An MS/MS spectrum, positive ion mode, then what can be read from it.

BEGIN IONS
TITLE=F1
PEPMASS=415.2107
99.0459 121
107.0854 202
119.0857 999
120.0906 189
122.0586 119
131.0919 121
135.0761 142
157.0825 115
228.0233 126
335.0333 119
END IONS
Ion formula probably C24H31O6+. tR 261 s.

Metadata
Organism listed for the study: Pseudomonas aeruginosa group
MS platform: maXis
Sample: material: sputum culture in artificial CF medium; setting: pH 8
Study: WinCF pH Experiments
MassIVE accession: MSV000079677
